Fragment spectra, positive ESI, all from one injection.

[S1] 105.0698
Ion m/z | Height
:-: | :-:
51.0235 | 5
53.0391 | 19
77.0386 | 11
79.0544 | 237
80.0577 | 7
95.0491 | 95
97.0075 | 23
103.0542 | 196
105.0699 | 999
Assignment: The ion is C8H9+. Retention time: 38 s.

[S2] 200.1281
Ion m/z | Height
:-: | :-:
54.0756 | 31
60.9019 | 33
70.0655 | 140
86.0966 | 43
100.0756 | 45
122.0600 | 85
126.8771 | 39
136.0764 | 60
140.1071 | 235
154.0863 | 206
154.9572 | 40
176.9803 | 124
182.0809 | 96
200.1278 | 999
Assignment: Ion C10H18NO3+, likely [M+H]+ of C10H17NO3; structure open. Retention time: 39 s.
Peak assignments: m/z 200.1278 C10H18NO3+ (precursor) | m/z 154.0863 C8H12NO2+ (C2H6O lost) | m/z 140.1071 C8H14NO+ (C2H4O2 lost) | m/z 136.0764 C8H10NO+ (C2H8O2 lost) | m/z 122.0600 C7H8NO+ (C3H10O2 lost) | m/z 100.0756 C5H10NO+ | m/z 86.0966 C5H12N+ | m/z 70.0655 C4H8N+

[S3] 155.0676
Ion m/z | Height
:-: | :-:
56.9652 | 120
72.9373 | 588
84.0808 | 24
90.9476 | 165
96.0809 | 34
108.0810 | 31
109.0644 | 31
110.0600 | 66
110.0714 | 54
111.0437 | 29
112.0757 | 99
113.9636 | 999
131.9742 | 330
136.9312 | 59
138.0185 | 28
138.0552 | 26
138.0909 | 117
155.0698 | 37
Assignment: By mass alone: 110.0714 C5H8N3+, 110.0600 C6H8NO+. Retention time: 41 s.

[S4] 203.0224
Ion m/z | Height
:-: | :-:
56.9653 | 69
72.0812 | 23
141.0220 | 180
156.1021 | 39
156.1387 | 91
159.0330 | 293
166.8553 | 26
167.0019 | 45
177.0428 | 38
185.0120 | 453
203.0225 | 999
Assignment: Probably not a sample metabolite as such: calcium adduct ion, CaC6H11O5+. Retention time: 42 s.

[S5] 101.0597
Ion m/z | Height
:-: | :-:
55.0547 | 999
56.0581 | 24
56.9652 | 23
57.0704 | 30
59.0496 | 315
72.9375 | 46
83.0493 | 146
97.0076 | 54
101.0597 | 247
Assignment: Tentatively 5-valerolactone, O=C1CCCCO1 (C5H8O2, [M+H]+). Likely class: Lactones. Retention time: 42 s.
Ranked candidates for C5H8O2 [M+H]+: 5-valerolactone, O=C1CCCCO1, p=0.64 | Gamma-Valerolactone, CC1CCC(=O)O1, p=0.05 | none of these, p=0.31
Peak assignments: m/z 101.0597 C5H9O2+ (precursor) | m/z 83.0493 C5H7O+ (H2O lost) | m/z 59.0496 C3H7O+ (C2H2O lost) | m/z 55.0547 C4H7+ (CH2O2 lost)

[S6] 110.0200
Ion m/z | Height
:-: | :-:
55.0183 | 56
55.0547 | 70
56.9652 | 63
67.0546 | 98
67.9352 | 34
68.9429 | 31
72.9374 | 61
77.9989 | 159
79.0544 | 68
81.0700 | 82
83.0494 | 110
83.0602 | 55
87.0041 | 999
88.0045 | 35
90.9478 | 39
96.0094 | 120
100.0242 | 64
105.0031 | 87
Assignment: Probably not a sample metabolite as such: magnesium adduct ion, MgC2H4N3O+. A better scan would help confirm this. Retention time: 43 s.

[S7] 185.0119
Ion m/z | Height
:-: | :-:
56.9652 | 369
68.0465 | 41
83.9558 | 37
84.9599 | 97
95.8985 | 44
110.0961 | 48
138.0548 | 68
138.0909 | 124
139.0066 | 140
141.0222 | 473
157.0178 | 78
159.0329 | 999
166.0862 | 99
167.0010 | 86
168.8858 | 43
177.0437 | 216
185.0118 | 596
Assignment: Probably not a sample metabolite as such: calcium adduct ion, CaC6H9O4+. Retention time: 43 s.

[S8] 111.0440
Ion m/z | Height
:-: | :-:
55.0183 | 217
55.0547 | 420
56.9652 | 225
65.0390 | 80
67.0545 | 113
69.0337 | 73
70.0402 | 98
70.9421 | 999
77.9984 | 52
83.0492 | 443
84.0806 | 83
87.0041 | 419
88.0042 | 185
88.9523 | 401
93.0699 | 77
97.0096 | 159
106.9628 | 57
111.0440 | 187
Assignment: The ion is C6H7O2+. Retention time: 44 s.

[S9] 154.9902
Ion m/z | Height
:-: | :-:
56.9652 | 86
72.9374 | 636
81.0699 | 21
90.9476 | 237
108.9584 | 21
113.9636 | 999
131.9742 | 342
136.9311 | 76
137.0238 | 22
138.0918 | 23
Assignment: Reads as inorganic or metal-containing ion. Retention time: 44 s.

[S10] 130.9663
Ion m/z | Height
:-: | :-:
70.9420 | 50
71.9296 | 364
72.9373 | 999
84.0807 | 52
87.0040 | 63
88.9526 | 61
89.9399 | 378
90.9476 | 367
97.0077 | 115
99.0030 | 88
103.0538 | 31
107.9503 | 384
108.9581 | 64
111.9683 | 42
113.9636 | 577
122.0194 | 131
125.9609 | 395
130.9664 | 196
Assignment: Reads as inorganic or metal-containing ion. Retention time: 53 s.

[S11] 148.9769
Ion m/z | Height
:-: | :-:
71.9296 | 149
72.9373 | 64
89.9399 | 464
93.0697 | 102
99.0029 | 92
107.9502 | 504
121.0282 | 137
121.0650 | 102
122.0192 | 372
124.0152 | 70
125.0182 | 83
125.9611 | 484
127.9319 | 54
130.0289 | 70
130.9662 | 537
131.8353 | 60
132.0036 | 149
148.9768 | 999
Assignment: Reads as inorganic or metal-containing ion. Retention time: 55 s.

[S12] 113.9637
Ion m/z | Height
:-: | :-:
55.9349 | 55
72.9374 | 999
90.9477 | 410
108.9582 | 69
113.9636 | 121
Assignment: Reads as inorganic or metal-containing ion. Retention time: 61 s.

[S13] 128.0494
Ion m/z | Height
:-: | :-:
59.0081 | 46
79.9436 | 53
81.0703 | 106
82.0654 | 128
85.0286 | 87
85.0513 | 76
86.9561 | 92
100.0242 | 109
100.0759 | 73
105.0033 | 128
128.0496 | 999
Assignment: Tentative composition C9H6N+. Another ion of the same compound would help confirm this. Retention time: 65 s.

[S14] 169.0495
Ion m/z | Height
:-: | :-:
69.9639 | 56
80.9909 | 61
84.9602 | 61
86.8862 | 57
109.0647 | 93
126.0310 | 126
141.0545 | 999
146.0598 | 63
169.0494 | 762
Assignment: Ion C8H9O4+, likely [M+H]+ of C8H8O4; structure open. Retention time: 71 s.
Ranked candidates for C8H8O4 [M+H]+: 3-methoxy-6-methylcyclohex-5-ene-1,2,4-trione, COC1C(=O)C=C(C)C(=O)C1=O, p=0.20 | 3-hydroxy-4-methoxy-6-oxocyclohexa-2,4-diene-1-carbaldehyde, COC1=CC(=O)C(C=O)C=C1O, p=0.05 | 2,5-dihydroxy-3-methoxybenzaldehyde, COc1cc(O)cc(C=O)c1O, p=0.03 | none of these, p=0.72
Peak assignments: m/z 169.0494 C8H9O4+ (precursor) | m/z 141.0545 C7H9O3+ (CO lost) | m/z 126.0310 C6H6O3+•

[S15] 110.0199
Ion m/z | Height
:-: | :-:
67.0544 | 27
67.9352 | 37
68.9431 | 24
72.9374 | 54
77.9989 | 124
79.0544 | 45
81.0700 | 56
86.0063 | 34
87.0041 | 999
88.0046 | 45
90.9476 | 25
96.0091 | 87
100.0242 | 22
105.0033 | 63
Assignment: Probably not a sample metabolite as such: magnesium adduct ion, MgC2H4N3O+. A better scan would help confirm this. Retention time: 74 s.

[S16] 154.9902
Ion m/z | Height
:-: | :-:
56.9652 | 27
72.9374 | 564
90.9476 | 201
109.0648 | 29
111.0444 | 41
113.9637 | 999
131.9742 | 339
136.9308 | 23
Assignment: Reads as inorganic or metal-containing ion. Retention time: 74 s.

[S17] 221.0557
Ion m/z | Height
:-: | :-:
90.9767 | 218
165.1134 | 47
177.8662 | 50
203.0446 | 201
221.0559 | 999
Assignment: Tentative composition C10H9N2O4+. A better scan would help confirm this. Retention time: 79 s.

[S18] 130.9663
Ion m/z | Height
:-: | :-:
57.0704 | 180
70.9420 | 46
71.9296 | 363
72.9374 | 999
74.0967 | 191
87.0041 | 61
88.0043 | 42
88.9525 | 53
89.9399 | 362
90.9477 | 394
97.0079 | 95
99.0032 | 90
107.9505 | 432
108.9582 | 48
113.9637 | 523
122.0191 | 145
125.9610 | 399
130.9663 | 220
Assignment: Reads as inorganic or metal-containing ion. Retention time: 83 s.

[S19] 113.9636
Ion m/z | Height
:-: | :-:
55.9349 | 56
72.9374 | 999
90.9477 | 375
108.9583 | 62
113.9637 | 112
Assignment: Reads as inorganic or metal-containing ion. Retention time: 91 s.

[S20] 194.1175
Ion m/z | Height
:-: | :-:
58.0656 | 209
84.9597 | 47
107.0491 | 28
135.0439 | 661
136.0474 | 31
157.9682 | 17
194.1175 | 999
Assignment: Tentatively (4-carboxyphenyl)methyl-trimethylazanium, C[N+](C)(C)Cc1ccc(C(=O)O)cc1 (C11H16NO2, [M]+). Retention time: 96 s.
Ranked candidates for C11H16NO2 [M]+: (4-carboxyphenyl)methyl-trimethylazanium, C[N+](C)(C)Cc1ccc(C(=O)O)cc1, p=0.57 | (3-carboxyphenyl)methyl-trimethylazanium, C[N+](C)(C)Cc1cccc(C(=O)O)c1, p=0.06 | none of these, p=0.37
Peak assignments: m/z 194.1175 C11H16NO2+ (precursor) | m/z 135.0439 C8H7O2+ (C3H9N lost) | m/z 107.0491 C7H7O+ (C4H9NO lost) | m/z 58.0656 C3H8N+

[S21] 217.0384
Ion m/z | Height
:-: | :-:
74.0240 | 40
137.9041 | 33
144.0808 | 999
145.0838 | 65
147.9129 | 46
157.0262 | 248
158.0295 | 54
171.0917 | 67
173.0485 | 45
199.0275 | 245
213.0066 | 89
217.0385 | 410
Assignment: Mass differences fit H2O to 199.0275. Retention time: 99 s.

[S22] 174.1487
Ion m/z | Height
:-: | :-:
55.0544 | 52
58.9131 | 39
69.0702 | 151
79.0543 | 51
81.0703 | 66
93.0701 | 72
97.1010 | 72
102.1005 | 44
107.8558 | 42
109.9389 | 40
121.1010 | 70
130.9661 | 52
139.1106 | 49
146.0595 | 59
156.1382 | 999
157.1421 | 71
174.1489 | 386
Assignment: Tentatively 9-aminononanoic acid, NCCCCCCCCC(=O)O (C9H19NO2, [M+H]+). Retention time: 104 s.
Ranked candidates for C9H19NO2 [M+H]+: 9-aminononanoic acid, NCCCCCCCCC(=O)O, p=0.65 | none of these, p=0.35
Peak assignments: m/z 174.1489 C9H20NO2+ (precursor) | m/z 156.1382 C9H18NO+ (H2O lost) | m/z 121.1010 C9H13+ (2 H2O + NH3 lost) | m/z 97.1010 C7H13+ (C2H7NO2 lost) | m/z 93.0701 C7H9+ (C2H11NO2 lost) | m/z 81.0703 C6H9+ (C3H11NO2 lost) | m/z 79.0543 C6H7+ (C3H13NO2 lost) | m/z 69.0702 C5H9+ | m/z 55.0544 C4H7+

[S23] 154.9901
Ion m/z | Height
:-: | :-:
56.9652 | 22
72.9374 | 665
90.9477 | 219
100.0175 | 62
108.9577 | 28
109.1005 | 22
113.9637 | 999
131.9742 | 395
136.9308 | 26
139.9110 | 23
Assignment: Reads as inorganic or metal-containing ion. Retention time: 106 s.

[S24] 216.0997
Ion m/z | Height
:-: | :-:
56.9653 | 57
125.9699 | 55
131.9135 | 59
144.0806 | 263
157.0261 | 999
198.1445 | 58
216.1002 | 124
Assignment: Ion C11H15NNaO2+, likely [M+Na]+ of C11H15NO2; structure open. A better scan would help confirm this. Retention time: 110 s.
Peak assignments: m/z 216.1002 C11H15NNaO2+ (precursor) | m/z 157.0261 C8H6NaO2+ (C3H9N lost) | m/z 144.0806 C10H10N+ (CH5NaO2 lost)

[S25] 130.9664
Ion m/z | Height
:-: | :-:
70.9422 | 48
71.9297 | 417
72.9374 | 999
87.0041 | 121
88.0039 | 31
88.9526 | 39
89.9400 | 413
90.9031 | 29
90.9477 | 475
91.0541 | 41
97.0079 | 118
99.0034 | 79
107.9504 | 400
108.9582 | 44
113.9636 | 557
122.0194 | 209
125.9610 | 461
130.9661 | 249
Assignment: Reads as inorganic or metal-containing ion. Retention time: 113 s.

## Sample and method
Organism listed for the study: Rhinoceros
Instrument: Q Exactive
Method: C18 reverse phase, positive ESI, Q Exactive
Title: SD Zoo - Rhino fecal samples 2019
